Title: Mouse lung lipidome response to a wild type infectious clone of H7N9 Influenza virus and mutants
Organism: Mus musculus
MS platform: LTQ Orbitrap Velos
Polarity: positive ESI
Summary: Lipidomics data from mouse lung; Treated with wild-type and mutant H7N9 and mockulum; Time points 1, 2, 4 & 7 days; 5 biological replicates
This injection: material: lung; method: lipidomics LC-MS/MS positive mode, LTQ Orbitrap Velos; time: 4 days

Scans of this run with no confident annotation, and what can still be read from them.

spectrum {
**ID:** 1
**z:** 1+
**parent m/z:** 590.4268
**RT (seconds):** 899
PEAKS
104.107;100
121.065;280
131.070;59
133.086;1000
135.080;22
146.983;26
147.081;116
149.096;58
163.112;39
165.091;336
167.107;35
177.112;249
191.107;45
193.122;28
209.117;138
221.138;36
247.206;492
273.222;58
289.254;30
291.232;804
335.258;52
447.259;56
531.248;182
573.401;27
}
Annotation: Tentatively CCCCCCCCCc1ccc(OCCOCCOCCOCCOCCOCCOCCOCCO)cc1 or a related isomer (C31H56O9, [M+NH4]+). Likely class: Phenol ethers.
Assigned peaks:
- 121.065 C8H9O+
- 131.070 C6H11O3+
- 147.081 C10H11O+
- 149.096 C10H13O+
- 165.091 C10H13O2+
- 191.107 C12H15O2+
- 209.117 C12H17O3+
- 247.206 C17H27O+
- 273.222 C19H29O+
- 291.232 C19H31O2+
- 447.259 C22H39O9+
Ranked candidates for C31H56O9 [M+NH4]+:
- 24% CCCCCCCCCc1ccc(OCCOCCOCCOCCOCCOCCOCCOCCO)cc1
- 8% CCCCCCC(C)(C)c1ccc(OCCOCCOCCOCCOCCOCCOCCOCCO)cc1
- 4% CCCCC(CCCC)c1ccc(OCCOCCOCCOCCOCCOCCOCCOCCO)cc1
- 4% CCC(C)CCC(CC)c1ccc(OCCOCCOCCOCCOCCOCCOCCOCCO)cc1
- 60% not listed

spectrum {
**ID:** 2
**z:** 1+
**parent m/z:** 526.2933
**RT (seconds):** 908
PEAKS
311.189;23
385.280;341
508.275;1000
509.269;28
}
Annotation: Ion formula C27H45NO7P+; adduct and structure open. This scan alone may not settle the call.

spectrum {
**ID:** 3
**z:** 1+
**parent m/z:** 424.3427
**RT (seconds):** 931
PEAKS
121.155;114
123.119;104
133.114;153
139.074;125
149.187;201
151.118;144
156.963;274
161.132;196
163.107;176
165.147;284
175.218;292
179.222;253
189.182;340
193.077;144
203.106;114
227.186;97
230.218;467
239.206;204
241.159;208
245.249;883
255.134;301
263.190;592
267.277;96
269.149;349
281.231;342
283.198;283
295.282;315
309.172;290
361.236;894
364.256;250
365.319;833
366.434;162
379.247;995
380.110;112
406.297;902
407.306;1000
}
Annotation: Low-mass fragments fit 163.107 C6H15N2O3+, 161.132 C12H17+. Formula: undetermined. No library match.

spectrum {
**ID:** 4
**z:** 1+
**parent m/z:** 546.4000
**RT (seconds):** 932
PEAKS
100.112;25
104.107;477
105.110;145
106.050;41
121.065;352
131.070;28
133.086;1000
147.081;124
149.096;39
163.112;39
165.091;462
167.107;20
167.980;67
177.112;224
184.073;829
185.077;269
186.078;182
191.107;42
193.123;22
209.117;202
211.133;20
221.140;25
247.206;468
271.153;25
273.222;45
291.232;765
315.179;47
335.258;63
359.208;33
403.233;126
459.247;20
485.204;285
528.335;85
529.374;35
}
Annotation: Low-mass fragments fit 133.086 C6H13O3+, 121.065 C8H9O+, 104.107 C5H14NO+. Often a marker: 133.086 (polyethylene glycol unit), 104.107 (choline); isomers are possible. Formula: undetermined. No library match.

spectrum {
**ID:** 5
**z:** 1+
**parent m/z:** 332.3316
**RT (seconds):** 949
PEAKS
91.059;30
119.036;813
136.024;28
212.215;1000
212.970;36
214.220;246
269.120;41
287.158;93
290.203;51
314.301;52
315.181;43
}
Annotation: Ion formula C23H42N+; adduct and structure open. This scan alone may not settle the call. Some main peaks are unassigned, so the spectrum may be mixed.

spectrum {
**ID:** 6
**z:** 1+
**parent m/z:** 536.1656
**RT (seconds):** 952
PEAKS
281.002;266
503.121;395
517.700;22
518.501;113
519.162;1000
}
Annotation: Likely siloxane background ion. This scan alone may not settle the call.

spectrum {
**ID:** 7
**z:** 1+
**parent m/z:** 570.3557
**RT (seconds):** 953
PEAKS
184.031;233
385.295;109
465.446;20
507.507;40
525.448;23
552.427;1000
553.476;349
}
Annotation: Ion formula C30H53NO7P+; adduct and structure open. This scan alone may not settle the call. Some main peaks are unassigned, so the spectrum may be mixed.

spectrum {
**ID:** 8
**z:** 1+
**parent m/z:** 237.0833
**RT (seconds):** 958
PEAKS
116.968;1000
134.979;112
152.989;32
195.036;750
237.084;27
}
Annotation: Likely calcium adduct ion: CaC8H21O3S+.

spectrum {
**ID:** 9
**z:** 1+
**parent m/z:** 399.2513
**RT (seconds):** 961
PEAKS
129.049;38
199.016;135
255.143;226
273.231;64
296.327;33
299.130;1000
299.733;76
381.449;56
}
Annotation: Ion formula C18H40O7P+; adduct and structure open. This scan alone may not settle the call. Some main peaks are unassigned, so the spectrum may be mixed.

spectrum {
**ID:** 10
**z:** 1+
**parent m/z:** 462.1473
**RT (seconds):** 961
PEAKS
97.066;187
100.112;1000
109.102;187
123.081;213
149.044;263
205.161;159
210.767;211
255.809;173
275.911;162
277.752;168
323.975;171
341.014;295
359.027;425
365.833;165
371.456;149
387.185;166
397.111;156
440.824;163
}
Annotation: Likely siloxane background ion. This scan alone may not settle the call.

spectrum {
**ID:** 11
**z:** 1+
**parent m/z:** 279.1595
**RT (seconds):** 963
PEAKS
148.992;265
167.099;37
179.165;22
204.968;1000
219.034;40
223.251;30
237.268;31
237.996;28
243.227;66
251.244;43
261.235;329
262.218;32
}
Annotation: Ion formula C16H23O4+; adduct and structure open. This scan alone may not settle the call. Some main peaks are unassigned, so the spectrum may be mixed.

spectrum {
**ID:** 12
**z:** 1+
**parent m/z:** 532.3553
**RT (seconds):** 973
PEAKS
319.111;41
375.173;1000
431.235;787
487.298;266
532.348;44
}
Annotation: Losses from the precursor: C2H7N to 487.298. Ranked ion formulas (unconfirmed): C31H51NO4P+ (score 0.37, explains 100%). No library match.

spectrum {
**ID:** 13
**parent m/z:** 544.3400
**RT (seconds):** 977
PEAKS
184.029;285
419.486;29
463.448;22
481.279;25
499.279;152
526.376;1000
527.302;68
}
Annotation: Ion formula C28H51NO7P+; adduct and structure open. This scan alone may not settle the call. Some main peaks are unassigned, so the spectrum may be mixed.

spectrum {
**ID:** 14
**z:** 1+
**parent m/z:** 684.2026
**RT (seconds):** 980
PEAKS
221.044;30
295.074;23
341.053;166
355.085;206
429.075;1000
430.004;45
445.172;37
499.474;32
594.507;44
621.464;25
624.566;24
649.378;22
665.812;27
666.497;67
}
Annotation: Likely siloxane background ion. This scan alone may not settle the call.

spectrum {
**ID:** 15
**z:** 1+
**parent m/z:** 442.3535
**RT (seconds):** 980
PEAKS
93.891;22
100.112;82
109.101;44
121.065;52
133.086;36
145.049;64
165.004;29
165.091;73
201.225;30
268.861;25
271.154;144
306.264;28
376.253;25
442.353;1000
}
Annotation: Best ion formula, uncertain: C25H48NO5+.
Assigned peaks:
- 100.112 C6H14N+
- 109.101 C8H13+
- 121.065 C8H9O+
- 145.049 C6H9O4+
- 165.091 C10H13O2+
- 271.154 C14H23O5+
- 306.264 C16H36NO4+
- 442.353 C25H48NO5+ (precursor)

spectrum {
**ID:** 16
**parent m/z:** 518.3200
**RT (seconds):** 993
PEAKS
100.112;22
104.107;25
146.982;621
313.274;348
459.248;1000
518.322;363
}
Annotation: Ion C24H50NNaO7P+, likely [M+Na]+ of C24H50NO7P; structure open. Likely class: Glycerophospholipids.
Assigned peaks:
- 146.982 C2H5NaO4P+
- 313.274 C19H37O3+
- 459.248 C21H41NaO7P+
- 518.322 C24H50NNaO7P+ (precursor)
